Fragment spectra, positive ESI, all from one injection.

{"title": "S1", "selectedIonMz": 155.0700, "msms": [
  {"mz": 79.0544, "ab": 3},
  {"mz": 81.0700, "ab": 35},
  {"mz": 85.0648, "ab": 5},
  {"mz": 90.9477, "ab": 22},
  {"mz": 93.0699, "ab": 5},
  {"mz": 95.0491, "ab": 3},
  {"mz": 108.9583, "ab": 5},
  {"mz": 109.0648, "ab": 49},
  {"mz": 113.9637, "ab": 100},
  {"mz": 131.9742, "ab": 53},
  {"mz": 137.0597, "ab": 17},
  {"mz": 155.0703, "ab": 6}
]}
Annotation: The ion is C8H11O3+. Some main peaks are unassigned, so the spectrum may be mixed. RT = 2.5 min

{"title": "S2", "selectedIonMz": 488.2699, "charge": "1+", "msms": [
  {"mz": 87.0442, "ab": 8, "ann": "C4H7O2+"},
  {"mz": 89.0597, "ab": 9, "ann": "C4H9O2+"},
  {"mz": 103.0390, "ab": 100, "ann": "C4H7O3+"},
  {"mz": 103.0753, "ab": 10, "ann": "C5H11O2+"},
  {"mz": 121.0860, "ab": 3},
  {"mz": 131.0704, "ab": 6, "ann": "C6H11O3+"},
  {"mz": 133.0859, "ab": 9, "ann": "C6H13O3+"},
  {"mz": 147.0655, "ab": 17, "ann": "C6H11O4+"},
  {"mz": 147.1016, "ab": 5, "ann": "C7H15O3+"},
  {"mz": 163.0967, "ab": 4},
  {"mz": 177.1122, "ab": 4},
  {"mz": 191.0916, "ab": 10, "ann": "C8H15O5+"},
  {"mz": 207.1231, "ab": 6, "ann": "C9H19O5+"},
  {"mz": 235.1181, "ab": 11, "ann": "C10H19O6+"},
  {"mz": 279.1437, "ab": 4, "ann": "C12H23O7+"},
  {"mz": 323.1698, "ab": 3},
  {"mz": 367.1979, "ab": 3},
  {"mz": 397.2065, "ab": 10, "ann": "C17H33O10+ (loss of C3H9NO2)"},
  {"mz": 443.2108, "ab": 9, "ann": "C18H35O12+ (loss of C2H7N)"},
  {"mz": 488.2701, "ab": 20, "ann": "precursor"}
]}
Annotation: C20H42NO12+; most likely C20H38O12 as [M+NH4]+. No structure assigned. Likely class: Carboxylic acids and derivatives. Confidence 0.90. RT = 4.0 min.
Candidates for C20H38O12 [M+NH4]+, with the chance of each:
CCOC(=O)COCCOCCOCCOCCOCCOCCOCCOCC(=O)O (in silico): 15%
COC(=O)CCOCCOCCOCCOCCOCCOCCOCCOCC(=O)O: 13%
COC(=O)COCCOCCOCCOCCOCCOCCOCCOCC(=O)OC: 4%
CC(=O)OCCOCCOCCOCCOCCOCCOCCOCCOCC(=O)O: 3%
none of these: 65%

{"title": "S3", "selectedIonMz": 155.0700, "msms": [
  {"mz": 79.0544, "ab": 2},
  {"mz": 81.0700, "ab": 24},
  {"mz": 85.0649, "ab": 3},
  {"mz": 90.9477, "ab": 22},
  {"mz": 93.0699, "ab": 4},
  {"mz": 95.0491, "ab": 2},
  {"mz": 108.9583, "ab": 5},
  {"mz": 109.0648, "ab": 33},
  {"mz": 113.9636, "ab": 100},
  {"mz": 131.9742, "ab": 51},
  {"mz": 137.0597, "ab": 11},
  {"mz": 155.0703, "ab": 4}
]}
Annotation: The ion is C8H11O3+. Some main peaks are unassigned, so the spectrum may be mixed. RT = 3.3 min

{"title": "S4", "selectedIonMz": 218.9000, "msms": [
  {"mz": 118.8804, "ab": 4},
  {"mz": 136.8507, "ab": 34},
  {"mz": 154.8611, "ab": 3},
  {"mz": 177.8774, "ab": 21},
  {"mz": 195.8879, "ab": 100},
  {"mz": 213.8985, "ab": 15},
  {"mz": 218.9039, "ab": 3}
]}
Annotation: Reads as inorganic or metal-containing ion. Confidence 0.80. RT = 0.7 min

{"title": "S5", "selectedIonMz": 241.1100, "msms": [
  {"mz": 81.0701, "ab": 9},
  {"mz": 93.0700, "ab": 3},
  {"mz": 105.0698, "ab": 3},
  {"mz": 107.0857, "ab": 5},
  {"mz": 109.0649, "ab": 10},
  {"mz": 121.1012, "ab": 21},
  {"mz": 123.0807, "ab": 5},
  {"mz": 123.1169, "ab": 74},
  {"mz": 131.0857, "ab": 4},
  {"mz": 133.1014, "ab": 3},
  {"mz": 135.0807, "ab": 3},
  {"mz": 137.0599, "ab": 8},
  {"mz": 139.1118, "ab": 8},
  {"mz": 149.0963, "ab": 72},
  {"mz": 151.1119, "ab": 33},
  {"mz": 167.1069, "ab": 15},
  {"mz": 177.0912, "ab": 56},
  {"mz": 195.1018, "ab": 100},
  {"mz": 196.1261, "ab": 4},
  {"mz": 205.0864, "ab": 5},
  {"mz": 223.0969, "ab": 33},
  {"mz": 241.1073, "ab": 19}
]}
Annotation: Unassigned. RT = 1.6 min

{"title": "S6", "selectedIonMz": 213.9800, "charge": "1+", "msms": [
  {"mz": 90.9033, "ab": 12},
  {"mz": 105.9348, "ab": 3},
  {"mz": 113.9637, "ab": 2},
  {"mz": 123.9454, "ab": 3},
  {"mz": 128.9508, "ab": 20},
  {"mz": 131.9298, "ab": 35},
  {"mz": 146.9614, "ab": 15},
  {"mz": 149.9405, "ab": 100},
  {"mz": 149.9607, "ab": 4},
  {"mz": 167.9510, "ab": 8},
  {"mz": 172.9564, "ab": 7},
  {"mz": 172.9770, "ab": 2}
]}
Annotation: Reads as inorganic or metal-containing ion. Confidence 0.80. RT = 0.7 min

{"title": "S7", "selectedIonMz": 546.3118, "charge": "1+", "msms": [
  {"mz": 87.0443, "ab": 3},
  {"mz": 89.0599, "ab": 9, "ann": "C4H9O2+"},
  {"mz": 99.0441, "ab": 100, "ann": "C5H7O2+"},
  {"mz": 103.0390, "ab": 27, "ann": "C4H7O3+"},
  {"mz": 103.0753, "ab": 11, "ann": "C5H11O2+"},
  {"mz": 117.0547, "ab": 24, "ann": "C5H9O3+"},
  {"mz": 133.0861, "ab": 7, "ann": "C6H13O3+"},
  {"mz": 147.0653, "ab": 3},
  {"mz": 147.1017, "ab": 3},
  {"mz": 161.0810, "ab": 13, "ann": "C7H13O4+"},
  {"mz": 205.1076, "ab": 10, "ann": "C9H17O5+"},
  {"mz": 249.1335, "ab": 8, "ann": "C11H21O6+"},
  {"mz": 425.2383, "ab": 14, "ann": "C19H37O10+"},
  {"mz": 437.2374, "ab": 22, "ann": "C20H37O10+"},
  {"mz": 455.2499, "ab": 10, "ann": "C20H39O11+ (loss of C3H9NO2)"},
  {"mz": 546.3114, "ab": 24, "ann": "precursor"}
]}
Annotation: Tentative composition C23H48NO13+. The call may need more than this one scan. Confidence 0.64. RT = 4.4 min.
Candidates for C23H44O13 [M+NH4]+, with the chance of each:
CCOC(=O)COCCOCCOCCOCCOCCOCCOCCOCCOCC(=O)OC (in silico): 10%
none of these: 90%

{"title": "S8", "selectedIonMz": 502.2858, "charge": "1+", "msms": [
  {"mz": 87.0440, "ab": 5, "ann": "C4H7O2+"},
  {"mz": 89.0598, "ab": 8, "ann": "C4H9O2+"},
  {"mz": 99.0441, "ab": 100, "ann": "C5H7O2+"},
  {"mz": 103.0392, "ab": 14, "ann": "C4H7O3+"},
  {"mz": 103.0756, "ab": 12, "ann": "C5H11O2+"},
  {"mz": 117.0547, "ab": 24, "ann": "C5H9O3+"},
  {"mz": 133.0862, "ab": 6, "ann": "C6H13O3+"},
  {"mz": 147.1018, "ab": 6, "ann": "C7H15O3+"},
  {"mz": 161.0809, "ab": 22, "ann": "C7H13O4+"},
  {"mz": 205.1073, "ab": 14, "ann": "C9H17O5+"},
  {"mz": 249.1333, "ab": 6, "ann": "C11H21O6+"},
  {"mz": 337.1843, "ab": 3},
  {"mz": 381.2118, "ab": 21, "ann": "C17H33O9+"},
  {"mz": 393.2129, "ab": 29, "ann": "C18H33O9+"},
  {"mz": 411.2235, "ab": 23, "ann": "C18H35O10+ (loss of C3H9NO2)"},
  {"mz": 457.2300, "ab": 3},
  {"mz": 502.2858, "ab": 30, "ann": "precursor"}
]}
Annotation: Tentative composition C21H44NO12+. Confidence 0.57. RT = 4.2 min

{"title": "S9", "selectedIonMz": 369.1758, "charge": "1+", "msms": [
  {"mz": 87.0442, "ab": 5, "ann": "C4H7O2+"},
  {"mz": 89.0598, "ab": 7, "ann": "C4H9O2+"},
  {"mz": 99.0441, "ab": 100, "ann": "C5H7O2+"},
  {"mz": 103.0390, "ab": 10, "ann": "C4H7O3+"},
  {"mz": 103.0755, "ab": 10, "ann": "C5H11O2+"},
  {"mz": 117.0547, "ab": 25, "ann": "C5H9O3+"},
  {"mz": 133.0858, "ab": 3},
  {"mz": 141.0550, "ab": 4},
  {"mz": 147.1019, "ab": 3},
  {"mz": 161.0809, "ab": 16, "ann": "C7H13O4+"},
  {"mz": 203.0919, "ab": 3},
  {"mz": 205.1069, "ab": 6, "ann": "C9H17O5+"},
  {"mz": 249.1343, "ab": 3},
  {"mz": 305.1582, "ab": 6}
]}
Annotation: Tentative composition C15H29O10+. Confidence 0.73. RT = 3.7 min

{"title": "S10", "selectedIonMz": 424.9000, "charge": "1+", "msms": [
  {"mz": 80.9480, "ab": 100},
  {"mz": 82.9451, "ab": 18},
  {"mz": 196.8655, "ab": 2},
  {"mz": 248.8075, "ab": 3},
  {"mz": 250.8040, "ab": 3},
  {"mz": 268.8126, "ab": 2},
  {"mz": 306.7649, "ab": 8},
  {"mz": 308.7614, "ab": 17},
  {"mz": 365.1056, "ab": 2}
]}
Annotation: Reads as inorganic or metal-containing ion. Confidence 0.80. RT = 0.6 min

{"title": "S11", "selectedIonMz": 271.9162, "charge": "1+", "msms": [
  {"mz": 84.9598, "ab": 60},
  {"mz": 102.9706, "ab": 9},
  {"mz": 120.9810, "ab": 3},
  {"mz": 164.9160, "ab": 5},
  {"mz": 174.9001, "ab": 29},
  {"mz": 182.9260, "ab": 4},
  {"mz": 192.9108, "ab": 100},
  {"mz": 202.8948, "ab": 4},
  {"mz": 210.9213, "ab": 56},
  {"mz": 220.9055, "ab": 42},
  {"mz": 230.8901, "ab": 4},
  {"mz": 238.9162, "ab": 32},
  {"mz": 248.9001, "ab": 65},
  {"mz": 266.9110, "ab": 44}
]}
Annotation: Reads as inorganic or metal-containing ion. Confidence 0.80. RT = 0.6 min

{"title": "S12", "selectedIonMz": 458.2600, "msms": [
  {"mz": 89.0599, "ab": 6, "ann": "C4H9O2+"},
  {"mz": 99.0441, "ab": 100, "ann": "C5H7O2+"},
  {"mz": 103.0389, "ab": 12, "ann": "C4H7O3+"},
  {"mz": 103.0754, "ab": 14, "ann": "C5H11O2+"},
  {"mz": 117.0547, "ab": 28, "ann": "C5H9O3+"},
  {"mz": 133.0861, "ab": 5, "ann": "C6H13O3+"},
  {"mz": 141.0551, "ab": 4, "ann": "C7H9O3+"},
  {"mz": 147.1015, "ab": 5, "ann": "C7H15O3+"},
  {"mz": 161.0812, "ab": 16, "ann": "C7H13O4+"},
  {"mz": 205.1079, "ab": 14, "ann": "C9H17O5+"},
  {"mz": 247.1189, "ab": 4},
  {"mz": 249.1327, "ab": 7, "ann": "C11H21O6+"},
  {"mz": 293.1597, "ab": 4, "ann": "C13H25O7+"},
  {"mz": 337.1855, "ab": 17, "ann": "C15H29O8+"},
  {"mz": 349.1866, "ab": 26, "ann": "C16H29O8+"},
  {"mz": 367.1968, "ab": 32, "ann": "C16H31O9+ (loss of C3H9NO2)"},
  {"mz": 413.2032, "ab": 2},
  {"mz": 458.2601, "ab": 24, "ann": "precursor"}
]}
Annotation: Tentative composition C19H40NO11+. Confidence 0.58. RT = 4.0 min

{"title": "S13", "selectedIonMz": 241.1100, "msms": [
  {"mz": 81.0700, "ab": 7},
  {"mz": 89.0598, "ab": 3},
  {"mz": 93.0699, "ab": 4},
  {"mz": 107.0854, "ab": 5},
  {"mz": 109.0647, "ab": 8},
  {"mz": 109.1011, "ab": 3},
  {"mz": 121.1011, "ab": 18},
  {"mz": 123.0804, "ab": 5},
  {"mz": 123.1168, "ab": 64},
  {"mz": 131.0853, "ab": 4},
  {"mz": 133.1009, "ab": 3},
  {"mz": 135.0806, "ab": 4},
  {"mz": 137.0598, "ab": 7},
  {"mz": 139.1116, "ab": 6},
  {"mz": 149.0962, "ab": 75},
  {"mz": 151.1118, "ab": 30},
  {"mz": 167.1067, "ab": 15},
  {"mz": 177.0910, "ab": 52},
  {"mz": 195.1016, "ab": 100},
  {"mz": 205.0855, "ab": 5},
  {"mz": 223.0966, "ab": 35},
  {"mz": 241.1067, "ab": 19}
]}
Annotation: Unknown. RT = 2.4 min

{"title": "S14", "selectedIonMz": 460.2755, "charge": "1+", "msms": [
  {"mz": 89.0598, "ab": 11, "ann": "C4H9O2+"},
  {"mz": 99.0441, "ab": 100, "ann": "C5H7O2+"},
  {"mz": 103.0389, "ab": 3},
  {"mz": 117.0547, "ab": 14, "ann": "C5H9O3+"},
  {"mz": 133.0860, "ab": 7, "ann": "C6H13O3+"},
  {"mz": 161.0812, "ab": 6, "ann": "C7H13O4+"},
  {"mz": 425.2390, "ab": 2}
]}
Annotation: C19H42NO11+; most likely C19H38O11 as [M+NH4]+. No structure assigned. Confidence 0.89. RT = 4.1 min.
Candidates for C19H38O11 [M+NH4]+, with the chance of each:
O=C(O)CCOCCOCCOCCOCCOCCOCCOCCOCCO: 30%
O=C(CCOCCOCCOCCOCCOCCOCCOCCO)OCCO (in silico): 8%
none of these: 62%

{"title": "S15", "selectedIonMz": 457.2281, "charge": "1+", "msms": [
  {"mz": 87.0442, "ab": 7, "ann": "C4H7O2+"},
  {"mz": 89.0598, "ab": 10, "ann": "C4H9O2+"},
  {"mz": 99.0441, "ab": 100, "ann": "C5H7O2+"},
  {"mz": 103.0390, "ab": 18, "ann": "C4H7O3+"},
  {"mz": 103.0754, "ab": 15, "ann": "C5H11O2+"},
  {"mz": 117.0547, "ab": 25, "ann": "C5H9O3+"},
  {"mz": 133.0860, "ab": 5, "ann": "C6H13O3+"},
  {"mz": 141.0546, "ab": 4, "ann": "C7H9O3+"},
  {"mz": 147.1016, "ab": 4, "ann": "C7H15O3+"},
  {"mz": 161.0809, "ab": 13, "ann": "C7H13O4+"},
  {"mz": 205.1068, "ab": 4},
  {"mz": 393.2121, "ab": 11, "ann": "C18H33O9+ (loss of CH2O2 + H2O)"}
]}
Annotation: C19H37O12+; most likely C19H36O12 as [M+H]+. No structure assigned. Likely class: Carboxylic acids and derivatives. Confidence 0.86. RT = 4.2 min

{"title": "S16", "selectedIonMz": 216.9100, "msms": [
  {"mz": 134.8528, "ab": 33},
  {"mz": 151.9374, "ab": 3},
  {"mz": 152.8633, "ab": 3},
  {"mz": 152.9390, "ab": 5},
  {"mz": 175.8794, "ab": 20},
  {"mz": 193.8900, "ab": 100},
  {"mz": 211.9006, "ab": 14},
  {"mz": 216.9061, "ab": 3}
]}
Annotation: Reads as inorganic or metal-containing ion. Confidence 0.80. RT = 0.7 min

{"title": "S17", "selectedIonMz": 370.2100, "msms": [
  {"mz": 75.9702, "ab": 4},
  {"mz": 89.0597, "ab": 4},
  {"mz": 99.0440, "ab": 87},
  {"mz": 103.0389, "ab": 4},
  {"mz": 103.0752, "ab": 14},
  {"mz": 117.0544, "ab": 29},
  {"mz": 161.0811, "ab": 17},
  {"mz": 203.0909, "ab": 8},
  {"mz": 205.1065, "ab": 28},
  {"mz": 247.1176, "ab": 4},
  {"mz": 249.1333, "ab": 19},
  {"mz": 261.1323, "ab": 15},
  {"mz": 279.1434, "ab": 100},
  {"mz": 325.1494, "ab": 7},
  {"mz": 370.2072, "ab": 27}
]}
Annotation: Unassigned. RT = 3.4 min

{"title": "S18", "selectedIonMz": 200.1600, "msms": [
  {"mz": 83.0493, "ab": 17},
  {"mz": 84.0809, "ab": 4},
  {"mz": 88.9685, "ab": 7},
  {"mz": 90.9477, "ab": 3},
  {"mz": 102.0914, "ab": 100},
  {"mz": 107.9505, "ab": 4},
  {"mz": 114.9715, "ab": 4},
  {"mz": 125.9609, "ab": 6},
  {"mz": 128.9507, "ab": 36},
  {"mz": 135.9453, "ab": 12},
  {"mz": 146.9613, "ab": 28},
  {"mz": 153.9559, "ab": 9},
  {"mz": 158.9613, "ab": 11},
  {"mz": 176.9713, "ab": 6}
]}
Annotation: Not annotated. RT = 2.9 min

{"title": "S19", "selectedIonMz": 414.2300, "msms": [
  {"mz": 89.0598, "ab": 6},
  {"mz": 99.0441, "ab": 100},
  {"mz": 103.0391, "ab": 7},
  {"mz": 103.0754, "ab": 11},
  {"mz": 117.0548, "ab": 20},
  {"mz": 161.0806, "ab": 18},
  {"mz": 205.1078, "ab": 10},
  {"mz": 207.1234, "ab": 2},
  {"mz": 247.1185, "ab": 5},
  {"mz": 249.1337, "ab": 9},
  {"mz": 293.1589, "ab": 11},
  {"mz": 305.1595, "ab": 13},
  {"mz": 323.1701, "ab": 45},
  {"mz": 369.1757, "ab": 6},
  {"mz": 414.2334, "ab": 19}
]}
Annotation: Ranked ion formulas (unconfirmed): C21H36NO5S+ 0.22. RT = 3.7 min

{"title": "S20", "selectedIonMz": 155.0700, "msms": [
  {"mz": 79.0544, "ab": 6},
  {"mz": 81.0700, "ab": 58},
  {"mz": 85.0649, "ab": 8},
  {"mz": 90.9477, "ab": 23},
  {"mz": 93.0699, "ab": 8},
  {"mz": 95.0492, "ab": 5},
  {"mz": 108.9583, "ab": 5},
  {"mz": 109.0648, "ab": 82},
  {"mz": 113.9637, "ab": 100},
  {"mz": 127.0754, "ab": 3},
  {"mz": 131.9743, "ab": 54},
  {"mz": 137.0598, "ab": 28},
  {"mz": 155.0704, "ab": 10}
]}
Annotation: The ion is C8H11O3+. RT = 1.2 min

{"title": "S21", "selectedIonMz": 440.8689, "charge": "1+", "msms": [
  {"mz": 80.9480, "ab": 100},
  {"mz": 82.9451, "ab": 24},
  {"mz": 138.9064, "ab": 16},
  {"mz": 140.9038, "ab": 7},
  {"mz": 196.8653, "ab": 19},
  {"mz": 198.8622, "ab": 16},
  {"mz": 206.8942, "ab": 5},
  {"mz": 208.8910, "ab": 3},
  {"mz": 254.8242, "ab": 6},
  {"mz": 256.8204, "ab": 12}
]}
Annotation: Reads as inorganic or metal-containing ion. Confidence 0.80. RT = 0.6 min

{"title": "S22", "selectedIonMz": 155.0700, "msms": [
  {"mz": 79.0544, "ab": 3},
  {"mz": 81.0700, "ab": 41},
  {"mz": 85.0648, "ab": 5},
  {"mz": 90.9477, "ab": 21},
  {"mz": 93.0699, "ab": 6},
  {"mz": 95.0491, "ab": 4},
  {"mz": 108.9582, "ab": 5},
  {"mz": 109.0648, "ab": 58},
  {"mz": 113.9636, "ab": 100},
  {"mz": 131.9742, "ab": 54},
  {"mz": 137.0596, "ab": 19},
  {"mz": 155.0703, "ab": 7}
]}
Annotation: The ion is C8H11O3+. Some main peaks are unassigned, so the spectrum may be mixed. RT = 2.1 min

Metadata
Source given for the study: environmental samples
Acquired on: Q Exactive
Method: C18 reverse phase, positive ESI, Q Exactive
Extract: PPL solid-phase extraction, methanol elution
Material: seawater dissolved organic matter
Project: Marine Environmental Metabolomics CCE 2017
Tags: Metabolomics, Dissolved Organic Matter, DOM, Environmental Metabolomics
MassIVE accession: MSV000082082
